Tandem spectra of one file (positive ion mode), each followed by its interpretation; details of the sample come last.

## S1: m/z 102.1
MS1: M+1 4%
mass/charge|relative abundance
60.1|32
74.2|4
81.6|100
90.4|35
Best ion formula, uncertain: C5H12NO+. A better scan would help confirm this. tR 1859 s. Energy setting: 35.

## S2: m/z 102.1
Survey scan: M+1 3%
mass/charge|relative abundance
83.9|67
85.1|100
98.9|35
Best ion formula, uncertain: C5H12NO+. A better scan would help confirm this. tR 1862 s. Energy setting: 35.

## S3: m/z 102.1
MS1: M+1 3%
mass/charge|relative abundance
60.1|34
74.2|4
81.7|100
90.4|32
Best ion formula, uncertain: C5H12NO+. A better scan would help confirm this. tR 1871 s. Energy setting: 35.

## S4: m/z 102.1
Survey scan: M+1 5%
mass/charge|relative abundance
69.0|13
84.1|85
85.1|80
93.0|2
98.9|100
Best ion formula, uncertain: C5H12NO+. tR 1886 s. Energy setting: 35.

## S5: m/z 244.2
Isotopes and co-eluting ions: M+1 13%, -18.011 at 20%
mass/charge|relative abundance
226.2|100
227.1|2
Ion formula C13H26NO3+; adduct and structure open. A better scan would help confirm this. tR 1891 s. Energy setting: 35.

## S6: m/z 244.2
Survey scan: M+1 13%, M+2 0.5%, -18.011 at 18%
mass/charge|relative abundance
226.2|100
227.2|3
Ion formula C13H26NO3+; adduct and structure open. A better scan would help confirm this. tR 1894 s. Energy setting: 35.

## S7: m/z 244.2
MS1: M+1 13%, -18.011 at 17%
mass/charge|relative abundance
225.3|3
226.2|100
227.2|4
Ion formula C13H26NO3+; adduct and structure open. A better scan would help confirm this. tR 1896 s. Energy setting: 35.

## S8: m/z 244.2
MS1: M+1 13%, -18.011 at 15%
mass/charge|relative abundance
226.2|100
Ion formula C13H26NO3+; adduct and structure open. A better scan would help confirm this. tR 1900 s. Energy setting: 35.

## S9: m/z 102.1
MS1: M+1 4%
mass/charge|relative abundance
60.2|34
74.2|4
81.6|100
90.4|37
Best ion formula, uncertain: C5H12NO+. A better scan would help confirm this. tR 1905 s. Energy setting: 35.

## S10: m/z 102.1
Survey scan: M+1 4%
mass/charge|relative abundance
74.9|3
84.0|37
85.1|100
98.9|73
Best ion formula, uncertain: C5H12NO+. A better scan would help confirm this. tR 1910 s. Energy setting: 35.

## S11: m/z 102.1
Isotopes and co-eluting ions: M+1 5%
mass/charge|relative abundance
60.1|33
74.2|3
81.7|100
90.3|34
Best ion formula, uncertain: C5H12NO+. A better scan would help confirm this. tR 1912 s. Energy setting: 35.

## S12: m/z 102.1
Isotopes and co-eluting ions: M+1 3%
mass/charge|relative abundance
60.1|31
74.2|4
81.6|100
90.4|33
Best ion formula, uncertain: C5H12NO+. A better scan would help confirm this. tR 1915 s. Energy setting: 35.

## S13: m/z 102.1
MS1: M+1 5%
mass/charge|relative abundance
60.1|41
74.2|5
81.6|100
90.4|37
Best ion formula, uncertain: C5H12NO+. A better scan would help confirm this. tR 1917 s. Energy setting: 35.

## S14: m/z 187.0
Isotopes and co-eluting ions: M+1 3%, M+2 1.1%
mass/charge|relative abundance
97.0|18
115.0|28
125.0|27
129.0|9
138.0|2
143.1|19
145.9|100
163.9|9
Likely inorganic or metal-containing ion. A better scan would help confirm this. Estimated probability 0.78. tR 1920 s. Energy setting: 35.

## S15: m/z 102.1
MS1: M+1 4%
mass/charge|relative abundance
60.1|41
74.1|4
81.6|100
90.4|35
Best ion formula, uncertain: C5H12NO+. A better scan would help confirm this. tR 1925 s. Energy setting: 35.

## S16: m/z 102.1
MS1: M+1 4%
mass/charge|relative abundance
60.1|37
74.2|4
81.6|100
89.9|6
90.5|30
Best ion formula, uncertain: C5H12NO+. A better scan would help confirm this. tR 1927 s. Energy setting: 35.

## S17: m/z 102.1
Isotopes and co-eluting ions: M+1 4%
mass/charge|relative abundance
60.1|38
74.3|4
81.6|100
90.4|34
Best ion formula, uncertain: C5H12NO+. A better scan would help confirm this. tR 1930 s. Energy setting: 35.

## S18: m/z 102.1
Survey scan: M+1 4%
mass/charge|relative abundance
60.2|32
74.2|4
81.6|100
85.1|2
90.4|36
Best ion formula, uncertain: C5H12NO+. A better scan would help confirm this. tR 1933 s. Energy setting: 35.

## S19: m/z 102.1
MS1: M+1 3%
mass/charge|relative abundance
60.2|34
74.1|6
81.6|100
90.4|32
Best ion formula, uncertain: C5H12NO+. A better scan would help confirm this. tR 1938 s. Energy setting: 35.

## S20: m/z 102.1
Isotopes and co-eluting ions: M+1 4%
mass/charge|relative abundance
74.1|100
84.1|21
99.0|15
Best ion formula, uncertain: C5H12NO+. A better scan would help confirm this. tR 1943 s. Energy setting: 35.

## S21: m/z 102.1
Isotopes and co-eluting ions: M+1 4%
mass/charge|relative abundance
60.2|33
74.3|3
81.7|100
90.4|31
Best ion formula, uncertain: C5H12NO+. A better scan would help confirm this. tR 1950 s. Energy setting: 35.

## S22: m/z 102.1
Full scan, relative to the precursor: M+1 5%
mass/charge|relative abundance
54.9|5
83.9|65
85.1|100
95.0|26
Ion formula C5H12NO+; adduct and structure open. A better scan would help confirm this. tR 1971 s. Energy setting: 35.

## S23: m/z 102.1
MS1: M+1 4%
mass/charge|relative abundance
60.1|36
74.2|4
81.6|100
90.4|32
Ion formula C5H12NO+; adduct and structure open. A better scan would help confirm this. tR 1976 s. Energy setting: 35.

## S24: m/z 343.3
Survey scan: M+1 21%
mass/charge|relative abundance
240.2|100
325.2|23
Ion formula C19H39N2O3+; adduct and structure open. tR 1979 s. Energy setting: 35.

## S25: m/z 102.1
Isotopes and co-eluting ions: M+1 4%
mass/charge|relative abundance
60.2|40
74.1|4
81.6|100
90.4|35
Ion formula C5H12NO+; adduct and structure open. A better scan would help confirm this. tR 1981 s. Energy setting: 35.

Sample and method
Listed for the study as a whole: Physcomitrium patens, blank sample
MS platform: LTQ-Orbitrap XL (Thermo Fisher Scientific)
This injection: organism: Physcomitrium patens; strain: Gransden; tissue: gametophore; treatment: 18O treatment
Study: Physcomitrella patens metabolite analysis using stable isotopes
